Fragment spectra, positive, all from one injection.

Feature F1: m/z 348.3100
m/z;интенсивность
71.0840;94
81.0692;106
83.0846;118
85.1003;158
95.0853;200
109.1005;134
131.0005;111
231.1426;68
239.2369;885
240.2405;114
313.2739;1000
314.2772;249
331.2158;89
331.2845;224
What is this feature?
Tentatively the lipid MG 16:0 (C19H38O4, [M+NH4]+). It comes off at 14.6 min.

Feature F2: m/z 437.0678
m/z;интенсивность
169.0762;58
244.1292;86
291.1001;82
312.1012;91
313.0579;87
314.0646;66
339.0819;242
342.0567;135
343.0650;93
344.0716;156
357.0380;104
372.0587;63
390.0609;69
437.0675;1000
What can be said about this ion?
Unknown. It comes off at 8.3 min.

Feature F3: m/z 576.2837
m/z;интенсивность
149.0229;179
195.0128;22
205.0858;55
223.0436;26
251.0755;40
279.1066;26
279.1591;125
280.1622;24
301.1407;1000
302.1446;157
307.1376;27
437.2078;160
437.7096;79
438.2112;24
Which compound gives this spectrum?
Not annotated. It comes off at 12.5 min.

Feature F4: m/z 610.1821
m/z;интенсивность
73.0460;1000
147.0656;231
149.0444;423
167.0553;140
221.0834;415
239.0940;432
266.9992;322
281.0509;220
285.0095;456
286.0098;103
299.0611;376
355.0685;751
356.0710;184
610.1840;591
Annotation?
Fragments with one fitting formula: 167.0553 C6H7N4O2+, 147.0656 C7H7N4+. It comes off at 21.9 min.

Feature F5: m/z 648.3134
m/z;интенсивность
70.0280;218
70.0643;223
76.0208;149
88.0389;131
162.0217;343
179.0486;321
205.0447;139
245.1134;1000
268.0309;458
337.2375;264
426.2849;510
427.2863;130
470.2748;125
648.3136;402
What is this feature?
Fragments with one fitting formula: 88.0389 C3H6NO2+, 70.0643 C4H8N+, 70.0280 C3H4NO+. Commonly read as 70.0643 (proline immonium), though other structures fit. It comes off at 8.2 min.

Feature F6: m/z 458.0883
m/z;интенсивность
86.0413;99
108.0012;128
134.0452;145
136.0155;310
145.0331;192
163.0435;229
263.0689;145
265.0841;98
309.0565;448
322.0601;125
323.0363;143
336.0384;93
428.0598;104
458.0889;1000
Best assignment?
Fragments with one fitting formula: 134.0452 C5H4N5+. It comes off at 8.9 min.

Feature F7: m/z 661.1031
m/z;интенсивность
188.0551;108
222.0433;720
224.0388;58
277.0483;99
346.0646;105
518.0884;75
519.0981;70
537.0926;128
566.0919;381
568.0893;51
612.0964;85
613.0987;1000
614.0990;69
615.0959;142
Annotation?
Precursor loses CH2O2 to 615.0959, CH4S to 613.0987. It comes off at 11.7 min.

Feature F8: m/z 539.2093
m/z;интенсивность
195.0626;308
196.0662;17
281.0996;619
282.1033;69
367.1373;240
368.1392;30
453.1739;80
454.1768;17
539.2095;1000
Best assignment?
Composition C24H36NaO12+; not identified further. It comes off at 10.4 min.

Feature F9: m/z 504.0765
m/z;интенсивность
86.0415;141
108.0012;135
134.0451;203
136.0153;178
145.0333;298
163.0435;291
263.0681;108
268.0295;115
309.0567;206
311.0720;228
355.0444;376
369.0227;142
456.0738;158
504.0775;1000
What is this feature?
Precursor loses CH4S to 456.0738. Fragments with one fitting formula: 134.0451 C5H4N5+. It comes off at 10.2 min.

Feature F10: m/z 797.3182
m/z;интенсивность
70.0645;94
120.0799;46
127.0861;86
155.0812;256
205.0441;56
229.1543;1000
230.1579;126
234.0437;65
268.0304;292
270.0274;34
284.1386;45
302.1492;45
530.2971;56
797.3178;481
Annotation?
Fragments with one fitting formula: 155.0812 C7H11N2O2+, 127.0861 C6H11N2O+, 70.0645 C4H8N+. It comes off at 8.1 min.

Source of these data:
Species: Burkholderia cenocepacia
Instrument: impact II
Sample metadata: extract: C18 SPE; strain: J2315; medium: M9 minimal medium; genotype: wild type; method: positive mode, impact II
Study: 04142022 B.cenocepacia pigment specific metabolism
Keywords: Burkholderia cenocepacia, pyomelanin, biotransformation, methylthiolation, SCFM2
